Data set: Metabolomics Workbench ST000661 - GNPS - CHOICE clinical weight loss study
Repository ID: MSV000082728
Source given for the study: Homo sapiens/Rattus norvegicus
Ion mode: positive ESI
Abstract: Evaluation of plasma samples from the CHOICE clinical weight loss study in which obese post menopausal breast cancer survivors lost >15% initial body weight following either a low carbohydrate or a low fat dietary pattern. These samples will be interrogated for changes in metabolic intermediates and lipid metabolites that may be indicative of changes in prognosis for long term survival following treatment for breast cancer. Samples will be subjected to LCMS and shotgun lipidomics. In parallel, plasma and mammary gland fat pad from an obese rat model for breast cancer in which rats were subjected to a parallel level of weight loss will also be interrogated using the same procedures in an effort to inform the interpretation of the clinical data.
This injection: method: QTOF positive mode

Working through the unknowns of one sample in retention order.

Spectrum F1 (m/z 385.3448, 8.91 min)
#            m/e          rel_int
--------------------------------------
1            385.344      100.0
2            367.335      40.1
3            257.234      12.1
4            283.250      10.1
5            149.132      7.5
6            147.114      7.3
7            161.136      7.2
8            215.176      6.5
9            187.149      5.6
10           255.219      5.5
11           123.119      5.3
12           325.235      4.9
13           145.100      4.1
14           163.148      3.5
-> Losses from the precursor: H2O to 367.335. Fragments with one fitting formula: 163.148 C12H19+. No formula scored well. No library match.

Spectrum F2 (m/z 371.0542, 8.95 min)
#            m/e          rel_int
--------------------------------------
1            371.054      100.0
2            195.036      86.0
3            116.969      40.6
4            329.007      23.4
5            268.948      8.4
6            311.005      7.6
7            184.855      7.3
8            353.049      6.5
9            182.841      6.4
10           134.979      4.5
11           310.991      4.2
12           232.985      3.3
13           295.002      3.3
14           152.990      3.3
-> Likely metal adduct ion.

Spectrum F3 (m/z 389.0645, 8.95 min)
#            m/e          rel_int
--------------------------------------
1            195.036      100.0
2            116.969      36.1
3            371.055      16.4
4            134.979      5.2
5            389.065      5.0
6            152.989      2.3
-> Possibly a dimer of the ion at 195.036. Losses from the precursor: H2O to 371.055. No formula scored well. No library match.

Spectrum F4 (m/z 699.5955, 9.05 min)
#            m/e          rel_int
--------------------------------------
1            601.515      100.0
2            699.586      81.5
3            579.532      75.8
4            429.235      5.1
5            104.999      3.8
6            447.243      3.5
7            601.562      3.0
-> Likely inorganic or metal-containing ion. This scan alone may not settle the call.

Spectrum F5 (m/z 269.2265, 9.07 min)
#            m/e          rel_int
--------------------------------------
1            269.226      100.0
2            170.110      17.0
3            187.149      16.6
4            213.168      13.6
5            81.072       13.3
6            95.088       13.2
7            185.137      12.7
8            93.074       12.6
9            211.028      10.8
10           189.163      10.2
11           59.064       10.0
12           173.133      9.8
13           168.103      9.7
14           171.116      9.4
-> Best ion formula, uncertain: C20H29+.

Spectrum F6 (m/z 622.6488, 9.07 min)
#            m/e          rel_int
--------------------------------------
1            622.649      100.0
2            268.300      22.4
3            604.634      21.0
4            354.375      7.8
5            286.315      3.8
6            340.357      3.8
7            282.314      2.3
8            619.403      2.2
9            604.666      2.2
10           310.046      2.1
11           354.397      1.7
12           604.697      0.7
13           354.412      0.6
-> Likely formula C41H83NO2 ([M+H]+, ion C41H84NO2+). This scan alone may not settle the call.
Ranked candidates for C41H83NO2 [M+H]+: CCCCCCCCCCCCCCCCCCCCCCC(=O)NC(C)C(O)CCCCCCCCCCCCCCC (in silico), p=10%; something else, p=90%
Peak formulas, by exact mass: 268.300 C18H38N+; 340.357 C22H46NO+; 354.375 C23H48NO+; 622.649 C41H84NO2+ (precursor)

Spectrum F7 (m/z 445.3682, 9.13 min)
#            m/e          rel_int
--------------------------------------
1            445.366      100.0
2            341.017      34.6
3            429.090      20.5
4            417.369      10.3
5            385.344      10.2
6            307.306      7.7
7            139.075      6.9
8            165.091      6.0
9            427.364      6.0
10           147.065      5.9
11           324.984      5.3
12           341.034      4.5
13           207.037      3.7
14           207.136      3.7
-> Likely siloxane background ion.

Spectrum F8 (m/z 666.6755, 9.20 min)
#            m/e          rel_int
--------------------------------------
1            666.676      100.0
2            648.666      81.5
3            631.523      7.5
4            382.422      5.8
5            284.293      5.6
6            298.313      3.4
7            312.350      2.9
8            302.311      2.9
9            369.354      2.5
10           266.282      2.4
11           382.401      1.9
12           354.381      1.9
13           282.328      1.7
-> Likely formula C43H87NO3 ([M+H]+, ion C43H88NO3+). Class: Sphingolipids. This scan alone may not settle the call.
Peak formulas, by exact mass: 298.313 C19H40NO+; 648.666 C43H86NO2+; 666.676 C43H88NO3+ (precursor)

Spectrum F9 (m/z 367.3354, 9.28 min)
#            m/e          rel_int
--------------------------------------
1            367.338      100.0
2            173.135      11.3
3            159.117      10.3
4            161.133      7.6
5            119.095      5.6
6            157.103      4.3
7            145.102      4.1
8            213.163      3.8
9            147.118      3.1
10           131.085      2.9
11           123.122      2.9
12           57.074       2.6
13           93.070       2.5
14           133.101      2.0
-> The ion is C27H43+. Class: Steroids and steroid derivatives.
Peak formulas, by exact mass: 93.070 C7H9+; 131.085 C10H11+; 133.101 C10H13+; 145.102 C11H13+; 147.118 C11H15+; 157.103 C12H13+; 159.117 C12H15+; 161.133 C12H17+; 213.163 C16H21+; 367.338 C27H43+ (precursor)

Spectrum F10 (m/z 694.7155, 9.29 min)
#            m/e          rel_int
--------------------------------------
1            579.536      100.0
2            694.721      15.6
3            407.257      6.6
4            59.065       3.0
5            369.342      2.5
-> Likely inorganic or metal-containing ion.

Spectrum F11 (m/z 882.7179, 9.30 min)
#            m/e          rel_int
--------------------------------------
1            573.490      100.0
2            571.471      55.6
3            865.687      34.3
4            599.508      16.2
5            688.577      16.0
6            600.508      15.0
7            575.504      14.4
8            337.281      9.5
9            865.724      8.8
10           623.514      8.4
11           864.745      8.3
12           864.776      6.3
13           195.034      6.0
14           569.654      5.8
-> Likely formula C55H92O7 ([M+NH4]+, ion C55H96NO7+). Class: Glycerolipids.
Peak formulas, by exact mass: 571.471 C37H63O4+; 573.490 C37H65O4+; 575.504 C37H67O4+; 599.508 C39H67O4+

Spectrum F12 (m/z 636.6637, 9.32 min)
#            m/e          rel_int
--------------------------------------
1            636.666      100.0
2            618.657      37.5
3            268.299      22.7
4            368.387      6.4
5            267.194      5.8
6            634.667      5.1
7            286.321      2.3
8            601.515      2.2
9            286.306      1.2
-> The ion is C42H86NO2+. This scan alone may not settle the call.

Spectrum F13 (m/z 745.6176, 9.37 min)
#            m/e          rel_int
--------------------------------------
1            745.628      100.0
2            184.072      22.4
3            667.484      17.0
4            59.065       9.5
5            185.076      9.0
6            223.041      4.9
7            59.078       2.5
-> Best ion formula, uncertain: C42H86N2O6P+. This scan alone may not settle the call.

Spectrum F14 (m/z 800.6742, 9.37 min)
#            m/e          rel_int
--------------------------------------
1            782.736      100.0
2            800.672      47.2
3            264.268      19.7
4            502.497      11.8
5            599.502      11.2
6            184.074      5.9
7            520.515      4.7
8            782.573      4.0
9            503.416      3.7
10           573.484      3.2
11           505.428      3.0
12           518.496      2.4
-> Best ion formula, uncertain: C50H90NO6+. This scan alone may not settle the call.

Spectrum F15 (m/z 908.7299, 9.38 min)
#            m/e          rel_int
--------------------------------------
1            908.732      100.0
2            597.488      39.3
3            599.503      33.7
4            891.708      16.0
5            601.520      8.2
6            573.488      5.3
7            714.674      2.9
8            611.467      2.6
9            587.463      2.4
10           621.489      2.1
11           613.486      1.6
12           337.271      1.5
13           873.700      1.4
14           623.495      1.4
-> Likely formula C57H94O7 ([M+NH4]+, ion C57H98NO7+). Class: Glycerolipids.
Peak formulas, by exact mass: 573.488 C37H65O4+; 597.488 C39H65O4+; 599.503 C39H67O4+; 601.520 C39H69O4+; 611.467 C39H63O5+; 613.486 C39H65O5+; 621.489 C41H65O4+; 891.708 C57H95O7+; 908.732 C57H98NO7+ (precursor)

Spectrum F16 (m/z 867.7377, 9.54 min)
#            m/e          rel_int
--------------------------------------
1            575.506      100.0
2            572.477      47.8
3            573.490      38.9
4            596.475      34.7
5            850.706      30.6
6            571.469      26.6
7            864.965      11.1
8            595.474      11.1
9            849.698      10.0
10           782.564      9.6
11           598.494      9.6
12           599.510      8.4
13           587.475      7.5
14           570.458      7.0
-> Best ion formula, uncertain: C54H100NaO6+.
Peak formulas, by exact mass: 571.469 C35H64NaO4+; 573.490 C37H65O4+; 575.506 C37H67O4+; 595.474 C37H64NaO4+

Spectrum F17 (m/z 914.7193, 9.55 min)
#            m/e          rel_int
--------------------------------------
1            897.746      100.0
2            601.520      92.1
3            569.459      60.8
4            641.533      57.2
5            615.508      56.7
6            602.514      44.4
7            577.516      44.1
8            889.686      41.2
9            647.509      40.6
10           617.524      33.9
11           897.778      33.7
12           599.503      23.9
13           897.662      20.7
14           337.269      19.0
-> Best ion formula, uncertain: C59H96NO6+. This scan alone may not settle the call.

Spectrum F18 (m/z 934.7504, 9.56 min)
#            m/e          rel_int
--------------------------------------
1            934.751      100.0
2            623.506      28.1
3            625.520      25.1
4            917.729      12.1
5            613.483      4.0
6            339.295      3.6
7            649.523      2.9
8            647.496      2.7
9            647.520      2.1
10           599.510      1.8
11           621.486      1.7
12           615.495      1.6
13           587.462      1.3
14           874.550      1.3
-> Likely formula C59H96O7 ([M+NH4]+, ion C59H100NO7+). Class: Glycerolipids.
Peak formulas, by exact mass: 339.295 C24H37N+•; 613.483 C39H65O5+; 623.506 C41H67O4+; 625.520 C41H69O4+; 649.523 C43H69O4+; 917.729 C59H97O7+; 934.751 C59H100NO7+ (precursor)

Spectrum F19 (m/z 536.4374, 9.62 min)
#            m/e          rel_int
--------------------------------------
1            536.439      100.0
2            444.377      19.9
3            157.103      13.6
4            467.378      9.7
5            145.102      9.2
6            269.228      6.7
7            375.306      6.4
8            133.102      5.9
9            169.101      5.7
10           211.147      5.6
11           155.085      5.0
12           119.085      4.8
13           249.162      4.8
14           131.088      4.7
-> Fragments with one fitting formula: 157.103 C12H13+, 155.085 C12H11+, 145.102 C11H13+, 133.102 C10H13+. No formula scored well. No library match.

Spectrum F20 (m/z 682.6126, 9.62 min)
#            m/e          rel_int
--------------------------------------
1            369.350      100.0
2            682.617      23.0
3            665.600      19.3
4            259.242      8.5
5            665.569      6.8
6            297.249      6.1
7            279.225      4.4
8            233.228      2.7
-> The ion is C45H80NO3+. This scan alone may not settle the call.

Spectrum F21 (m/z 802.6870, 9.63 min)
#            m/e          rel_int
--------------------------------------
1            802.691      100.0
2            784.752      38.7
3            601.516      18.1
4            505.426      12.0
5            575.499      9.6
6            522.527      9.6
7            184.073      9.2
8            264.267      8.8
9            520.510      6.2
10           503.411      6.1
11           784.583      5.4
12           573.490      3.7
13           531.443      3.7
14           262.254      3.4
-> Best ion formula, uncertain: C50H90NO6+. What was isolated is the M+2 isotope of that ion.

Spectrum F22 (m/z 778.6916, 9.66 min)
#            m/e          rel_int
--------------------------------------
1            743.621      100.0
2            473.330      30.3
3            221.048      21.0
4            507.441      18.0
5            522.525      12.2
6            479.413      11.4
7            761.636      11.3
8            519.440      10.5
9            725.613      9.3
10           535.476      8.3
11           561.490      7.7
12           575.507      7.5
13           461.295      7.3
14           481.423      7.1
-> The ion is C48H92NO6+.

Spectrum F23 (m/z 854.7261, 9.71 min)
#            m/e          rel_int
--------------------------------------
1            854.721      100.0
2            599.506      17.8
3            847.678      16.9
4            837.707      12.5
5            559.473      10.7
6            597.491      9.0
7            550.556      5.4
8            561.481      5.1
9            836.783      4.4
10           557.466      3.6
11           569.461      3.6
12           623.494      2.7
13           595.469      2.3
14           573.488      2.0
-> The ion is C54H96NO6+. Class: Glycerolipids. This scan alone may not settle the call.
Peak formulas, by exact mass: 550.556 C36H72NO2+; 559.473 C36H63O4+; 569.461 C37H61O4+; 573.488 C37H65O4+; 597.491 C39H65O4+; 599.506 C39H67O4+; 623.494 C40H65NO4+•; 854.721 C54H96NO6+ (precursor)

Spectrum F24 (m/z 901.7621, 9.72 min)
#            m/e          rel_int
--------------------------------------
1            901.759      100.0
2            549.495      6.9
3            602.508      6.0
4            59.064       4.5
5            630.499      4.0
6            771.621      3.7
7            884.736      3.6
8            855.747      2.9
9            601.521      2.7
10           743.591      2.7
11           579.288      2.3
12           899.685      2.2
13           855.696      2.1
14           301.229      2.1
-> The ion is C55H101N2O7+. This ion alone may not settle the call.

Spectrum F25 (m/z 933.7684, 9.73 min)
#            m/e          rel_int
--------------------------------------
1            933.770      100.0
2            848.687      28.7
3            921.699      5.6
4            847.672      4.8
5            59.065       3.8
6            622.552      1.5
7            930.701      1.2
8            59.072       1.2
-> Best ion formula, uncertain: C59H101N2O6+. This ion alone may not settle the call.

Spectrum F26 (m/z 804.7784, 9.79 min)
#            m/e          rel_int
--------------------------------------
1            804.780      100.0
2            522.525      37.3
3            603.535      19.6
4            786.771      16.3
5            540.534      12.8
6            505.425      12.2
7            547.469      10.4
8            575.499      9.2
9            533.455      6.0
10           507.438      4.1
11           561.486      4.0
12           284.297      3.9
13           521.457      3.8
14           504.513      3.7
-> Best ion formula, uncertain: C52H102NO4+.

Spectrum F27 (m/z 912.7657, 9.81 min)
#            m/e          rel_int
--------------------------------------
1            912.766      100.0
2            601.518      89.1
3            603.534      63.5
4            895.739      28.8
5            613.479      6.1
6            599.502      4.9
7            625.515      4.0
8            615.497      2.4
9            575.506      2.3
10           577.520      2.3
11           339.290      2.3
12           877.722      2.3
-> Best ion formula, uncertain: C57H102NO7+.
Peak formulas, by exact mass: 601.518 C39H69O4+; 603.534 C39H71O4+; 895.739 C57H99O7+; 912.766 C57H102NO7+ (precursor)

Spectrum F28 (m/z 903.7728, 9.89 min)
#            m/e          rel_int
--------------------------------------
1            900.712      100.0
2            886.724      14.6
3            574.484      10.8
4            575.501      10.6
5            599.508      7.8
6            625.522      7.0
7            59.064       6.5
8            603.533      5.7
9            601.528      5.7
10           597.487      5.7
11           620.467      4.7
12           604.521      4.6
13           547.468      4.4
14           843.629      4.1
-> Best ion formula, uncertain: C55H103N2O7+. This ion alone may not settle the call.

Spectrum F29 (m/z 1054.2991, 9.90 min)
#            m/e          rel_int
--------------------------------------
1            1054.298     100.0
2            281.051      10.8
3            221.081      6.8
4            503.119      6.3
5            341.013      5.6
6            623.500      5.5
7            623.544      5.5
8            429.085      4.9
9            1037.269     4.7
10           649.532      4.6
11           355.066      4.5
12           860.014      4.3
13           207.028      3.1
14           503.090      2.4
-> Likely siloxane background ion. This scan alone may not settle the call.
